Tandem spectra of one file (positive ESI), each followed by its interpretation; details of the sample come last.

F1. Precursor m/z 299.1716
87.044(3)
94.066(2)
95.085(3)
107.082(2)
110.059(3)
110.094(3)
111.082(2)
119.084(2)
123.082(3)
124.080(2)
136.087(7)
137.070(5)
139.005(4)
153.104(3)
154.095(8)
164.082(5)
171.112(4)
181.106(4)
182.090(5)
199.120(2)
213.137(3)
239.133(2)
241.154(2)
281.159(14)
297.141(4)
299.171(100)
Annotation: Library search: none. No confident formula. Neutral losses: H2O to 281.159. By mass alone: 94.066 C6H8N+, 87.044 C4H7O2+. Observed at 2.2 min.

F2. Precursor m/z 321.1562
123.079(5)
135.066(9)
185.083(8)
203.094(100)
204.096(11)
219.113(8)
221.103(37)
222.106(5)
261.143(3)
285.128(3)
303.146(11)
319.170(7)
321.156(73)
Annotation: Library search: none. Formula candidates: C15H21N4O4+ (76% of fragment height). Neutral losses: H2O to 303.146. Observed at 3.0 min.

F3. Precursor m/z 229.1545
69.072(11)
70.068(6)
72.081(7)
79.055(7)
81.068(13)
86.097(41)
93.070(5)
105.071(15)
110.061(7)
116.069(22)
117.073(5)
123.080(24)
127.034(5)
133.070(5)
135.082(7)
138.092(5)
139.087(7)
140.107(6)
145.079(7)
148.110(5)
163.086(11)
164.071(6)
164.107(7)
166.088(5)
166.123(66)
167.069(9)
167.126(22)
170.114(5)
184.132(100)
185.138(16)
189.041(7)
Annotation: Ion C11H21N2O3+, likely [M+H]+ of C11H20N2O3; structure open. Likely class: Carboxylic acids and derivatives. Confidence 0.81. Observed at 0.8 min.
Peak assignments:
- 72.081 = C4H10N+
- 79.055 = C6H7+
- 81.068 = C6H9+
- 86.097 = C5H12N+
- 93.070 = C7H9+
- 105.071 = C8H9+
- 110.061 = C6H8NO+
- 116.069 = C5H10NO2+
- 138.092 = C8H12NO+ (loss of C3H9NO2)
- 139.087 = C7H11N2O+ (loss of C4H10O2)
- 140.107 = C8H14NO+ (loss of C3H7NO2)
- 163.086 = C9H11N2O+ (loss of C2H10O2)
- 164.107 = C10H14NO+ (loss of CH7NO2)
- 166.088 = C9H12NO2+ (loss of C2H9NO)
- 166.123 = C10H16NO+ (loss of CH5NO2)
- 184.132 = C10H18NO2+ (loss of CH3NO)

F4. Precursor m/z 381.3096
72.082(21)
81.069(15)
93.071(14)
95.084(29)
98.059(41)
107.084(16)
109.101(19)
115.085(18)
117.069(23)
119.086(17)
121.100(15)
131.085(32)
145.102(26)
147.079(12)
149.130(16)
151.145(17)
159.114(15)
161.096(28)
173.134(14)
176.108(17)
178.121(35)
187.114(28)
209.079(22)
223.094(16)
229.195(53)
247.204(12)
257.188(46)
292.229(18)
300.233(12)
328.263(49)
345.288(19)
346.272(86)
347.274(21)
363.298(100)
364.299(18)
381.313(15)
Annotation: Ion formula probably C22H41N2O3+. Confidence 0.69. Observed at 4.9 min.
Peak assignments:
- 72.082 = C4H10N+
- 81.069 = C6H9+
- 93.071 = C7H9+
- 95.084 = C7H11+
- 98.059 = C5H8NO+
- 107.084 = C8H11+
- 109.101 = C8H13+
- 115.085 = C5H11N2O+
- 117.069 = C9H9+
- 119.086 = C9H11+
- 121.100 = C9H13+
- 131.085 = C10H11+
- 145.102 = C11H13+
- 147.079 = C10H11O+
- 159.114 = C7H15N2O2+
- 161.096 = C11H13O+
- 173.134 = C13H17+
- 176.108 = C11H14NO+
- 178.121 = C11H16NO+
- 292.229 = C18H30NO2+ (loss of C4H11NO)
- 300.233 = C20H30NO+ (loss of C2H11NO2)
- 328.263 = C22H34NO+ (loss of 2 H2O + NH3)
- 345.288 = C22H37N2O+ (loss of 2 H2O)
- 346.272 = C22H36NO2+ (loss of H2O + NH3)
- 363.298 = C22H39N2O2+ (loss of H2O)
- 381.313 = precursor

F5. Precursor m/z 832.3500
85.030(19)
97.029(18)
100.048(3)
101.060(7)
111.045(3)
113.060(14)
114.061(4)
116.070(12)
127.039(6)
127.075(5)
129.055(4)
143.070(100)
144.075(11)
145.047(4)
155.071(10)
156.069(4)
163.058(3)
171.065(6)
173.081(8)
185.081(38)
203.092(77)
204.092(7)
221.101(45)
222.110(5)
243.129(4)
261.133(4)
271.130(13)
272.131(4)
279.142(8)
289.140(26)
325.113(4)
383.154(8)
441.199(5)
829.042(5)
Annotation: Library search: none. No confident formula. By mass alone: 116.070 C5H10NO2+, 85.030 C4H5O2+. Observed at 3.1 min.

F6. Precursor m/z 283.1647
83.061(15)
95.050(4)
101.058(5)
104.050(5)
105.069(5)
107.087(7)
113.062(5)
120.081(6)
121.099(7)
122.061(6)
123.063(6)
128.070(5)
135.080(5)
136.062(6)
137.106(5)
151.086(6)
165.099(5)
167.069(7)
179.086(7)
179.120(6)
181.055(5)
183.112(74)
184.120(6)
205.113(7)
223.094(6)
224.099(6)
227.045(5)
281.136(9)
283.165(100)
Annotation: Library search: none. Formula candidates: C14H23N2O4+ (65% of fragment height). By mass alone: 120.081 C8H10N+, 107.087 C8H11+, 104.050 C7H6N+, 95.050 C6H7O+, 83.061 C4H7N2+. Observed at 0.9 min.

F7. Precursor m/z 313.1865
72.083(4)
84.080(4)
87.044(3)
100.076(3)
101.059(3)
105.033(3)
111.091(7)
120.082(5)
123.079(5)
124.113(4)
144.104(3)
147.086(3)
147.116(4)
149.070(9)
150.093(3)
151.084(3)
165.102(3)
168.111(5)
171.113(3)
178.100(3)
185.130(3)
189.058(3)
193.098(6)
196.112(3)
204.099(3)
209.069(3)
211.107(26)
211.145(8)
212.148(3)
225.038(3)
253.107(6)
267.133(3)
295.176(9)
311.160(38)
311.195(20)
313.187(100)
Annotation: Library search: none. No confident formula. Neutral losses: H2O to 295.176. By mass alone: 124.113 C8H14N+, 87.044 C4H7O2+, 84.080 C5H10N+. Observed at 3.0 min.

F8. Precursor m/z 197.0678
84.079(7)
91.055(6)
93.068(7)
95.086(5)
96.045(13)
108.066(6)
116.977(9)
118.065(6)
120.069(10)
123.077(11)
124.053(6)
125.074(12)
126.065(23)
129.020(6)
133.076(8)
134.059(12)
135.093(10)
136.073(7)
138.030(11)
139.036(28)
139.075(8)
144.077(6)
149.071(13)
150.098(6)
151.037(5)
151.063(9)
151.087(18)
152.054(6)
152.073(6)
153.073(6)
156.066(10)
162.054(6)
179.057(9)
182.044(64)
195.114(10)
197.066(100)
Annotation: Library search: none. Formula candidates: C7H9N4O3+ (59% of fragment height). The first would be C7H8N4O3 as [M+H]+. Assuming C7H9N4O3+: main product ions: 179.057 C7H7N4O2+, 151.063 C6H7N4O+, 138.030 C5H4N3O2+, 126.065 C5H8N3O+, 96.045 C5H6NO+. Neutral losses: H2O to 179.057, CH2O2 to 151.063. Observed at 0.5 min.

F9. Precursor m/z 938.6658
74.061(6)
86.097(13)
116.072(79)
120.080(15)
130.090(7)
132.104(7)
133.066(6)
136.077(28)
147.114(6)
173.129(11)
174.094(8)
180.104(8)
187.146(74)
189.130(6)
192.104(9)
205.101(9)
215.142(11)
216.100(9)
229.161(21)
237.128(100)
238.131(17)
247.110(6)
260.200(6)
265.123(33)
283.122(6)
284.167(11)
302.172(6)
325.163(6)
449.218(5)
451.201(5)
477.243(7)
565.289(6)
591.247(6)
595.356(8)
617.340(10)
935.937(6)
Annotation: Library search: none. No confident formula. By mass alone: 86.097 C5H12N+, 74.061 C3H8NO+. Observed at 4.7 min.

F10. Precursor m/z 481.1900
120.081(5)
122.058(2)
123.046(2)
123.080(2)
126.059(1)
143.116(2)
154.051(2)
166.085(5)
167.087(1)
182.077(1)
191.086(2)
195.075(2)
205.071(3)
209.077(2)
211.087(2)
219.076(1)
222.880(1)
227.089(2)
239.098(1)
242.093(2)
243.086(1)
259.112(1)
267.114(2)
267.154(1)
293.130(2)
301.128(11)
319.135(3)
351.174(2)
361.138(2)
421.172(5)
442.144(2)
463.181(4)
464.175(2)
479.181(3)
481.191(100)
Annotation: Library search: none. No confident formula. Neutral losses: H2O to 463.181, C6H10O5 to 319.135, C6H12O6 to 301.128. By mass alone: 120.081 C8H10N+. Possible markers: 120.081 (phenylalanine immonium). Observed at 0.5 min.

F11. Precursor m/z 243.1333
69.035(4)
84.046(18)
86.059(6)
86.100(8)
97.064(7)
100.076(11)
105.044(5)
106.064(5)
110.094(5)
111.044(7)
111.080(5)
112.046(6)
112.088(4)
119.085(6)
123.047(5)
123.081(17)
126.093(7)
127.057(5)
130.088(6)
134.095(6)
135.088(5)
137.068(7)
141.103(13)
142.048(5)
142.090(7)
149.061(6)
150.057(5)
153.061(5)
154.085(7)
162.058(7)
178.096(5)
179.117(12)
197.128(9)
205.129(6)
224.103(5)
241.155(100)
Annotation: Composition C11H19N2O4+; not identified further. This scan alone may not settle the call. Some main peaks are unassigned, so the spectrum may be mixed. Observed at 0.6 min.

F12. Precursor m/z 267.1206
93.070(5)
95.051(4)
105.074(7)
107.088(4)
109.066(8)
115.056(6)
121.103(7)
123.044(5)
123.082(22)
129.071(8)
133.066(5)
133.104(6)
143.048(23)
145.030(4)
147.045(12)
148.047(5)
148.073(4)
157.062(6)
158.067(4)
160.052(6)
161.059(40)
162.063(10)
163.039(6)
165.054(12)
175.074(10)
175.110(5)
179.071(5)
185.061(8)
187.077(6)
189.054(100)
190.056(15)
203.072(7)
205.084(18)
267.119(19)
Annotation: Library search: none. Formula candidates: C14H19O5+ (67% of fragment height). Observed at 2.7 min.

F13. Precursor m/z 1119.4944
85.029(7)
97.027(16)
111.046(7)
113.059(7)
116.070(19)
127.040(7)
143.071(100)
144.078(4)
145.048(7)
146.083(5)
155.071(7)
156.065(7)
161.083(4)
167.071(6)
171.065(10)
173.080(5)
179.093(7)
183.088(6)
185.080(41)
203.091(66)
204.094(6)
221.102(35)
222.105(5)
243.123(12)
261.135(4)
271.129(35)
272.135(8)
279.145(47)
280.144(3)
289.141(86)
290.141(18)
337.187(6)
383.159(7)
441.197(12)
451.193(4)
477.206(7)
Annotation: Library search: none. No confident formula. By mass alone: 116.070 C5H10NO2+, 85.029 C4H5O2+. Observed at 3.1 min.

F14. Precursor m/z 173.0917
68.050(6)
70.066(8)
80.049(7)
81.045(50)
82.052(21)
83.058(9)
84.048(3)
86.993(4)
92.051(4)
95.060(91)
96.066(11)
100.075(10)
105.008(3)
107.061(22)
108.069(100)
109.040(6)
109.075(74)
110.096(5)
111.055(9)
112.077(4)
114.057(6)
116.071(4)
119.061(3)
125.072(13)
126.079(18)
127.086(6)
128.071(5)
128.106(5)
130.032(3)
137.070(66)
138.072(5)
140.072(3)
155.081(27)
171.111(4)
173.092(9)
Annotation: [M+H]+ of C7H12N2O3; best candidate, uncertain: 4-(1H-imidazol-5-yl)butane-1,2,3-triol, OCC(O)C(O)Cc1cnc[nH]1. Confidence 0.58. Observed at 0.2 min.
Candidates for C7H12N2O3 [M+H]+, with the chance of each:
- 4-(1H-imidazol-5-yl)butane-1,2,3-triol, OCC(O)C(O)Cc1cnc[nH]1 (0.58)
- not listed (0.42)
Peak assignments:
- 68.050 = C4H6N+
- 70.066 = C4H8N+
- 80.049 = C5H6N+ (loss of C2H7NO3)
- 81.045 = C4H5N2+ (loss of C3H8O3)
- 92.051 = C6H6N+ (loss of CH7NO3)
- 95.060 = C5H7N2+ (loss of C2H6O3)
- 100.075 = C5H10NO+ (loss of C2H3NO2)
- 107.061 = C6H7N2+ (loss of CH6O3)
- 109.040 = C5H5N2O+ (loss of C2H8O2)
- 109.075 = C6H9N2+ (loss of CH2O2 + H2O)
- 111.055 = C5H7N2O+ (loss of C2H6O2)
- 116.071 = C5H10NO2+ (loss of C2H3NO)
- 125.072 = C6H9N2O+ (loss of CH4O2)
- 127.086 = C6H11N2O+ (loss of CH2O2)
- 128.071 = C6H10NO2+ (loss of CH3NO)
- 137.070 = C7H9N2O+ (loss of 2 H2O)
- 155.081 = C7H11N2O2+ (loss of H2O)
- 173.092 = precursor

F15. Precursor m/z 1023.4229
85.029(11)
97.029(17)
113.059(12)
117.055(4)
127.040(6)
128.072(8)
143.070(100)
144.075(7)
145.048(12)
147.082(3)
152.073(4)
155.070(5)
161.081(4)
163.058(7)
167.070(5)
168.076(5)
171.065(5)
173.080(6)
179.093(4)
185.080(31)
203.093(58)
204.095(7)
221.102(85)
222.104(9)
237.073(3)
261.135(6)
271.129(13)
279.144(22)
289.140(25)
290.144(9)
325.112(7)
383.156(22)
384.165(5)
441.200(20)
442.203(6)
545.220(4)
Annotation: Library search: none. No confident formula. By mass alone: 128.072 C6H10NO2+, 85.029 C4H5O2+. Observed at 3.2 min.

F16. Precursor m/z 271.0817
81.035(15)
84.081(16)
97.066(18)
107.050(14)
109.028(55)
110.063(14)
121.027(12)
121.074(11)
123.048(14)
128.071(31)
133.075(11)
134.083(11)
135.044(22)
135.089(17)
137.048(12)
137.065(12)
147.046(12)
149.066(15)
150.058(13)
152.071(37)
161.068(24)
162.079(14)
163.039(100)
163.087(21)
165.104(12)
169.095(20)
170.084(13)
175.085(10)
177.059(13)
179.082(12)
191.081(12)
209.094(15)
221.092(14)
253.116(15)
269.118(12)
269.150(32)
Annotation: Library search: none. Formula candidates: C13H11N4O3+ (73% of fragment height). Neutral losses: C6H10O5 to 109.028. By mass alone: 84.081 C5H10N+, 81.035 C5H5O+. Possible markers: 84.081 (lysine or pipecolate immonium). Observed at 0.4 min.

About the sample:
Species: Homo sapiens
Instrument: maXis
Study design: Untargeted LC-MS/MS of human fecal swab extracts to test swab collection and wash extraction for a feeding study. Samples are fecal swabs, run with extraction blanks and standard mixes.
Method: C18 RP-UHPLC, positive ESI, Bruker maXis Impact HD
Material: feces (swab extract)
Extract: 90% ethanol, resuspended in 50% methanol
Project: feeding study
Tags: human, fecal, swab wash test
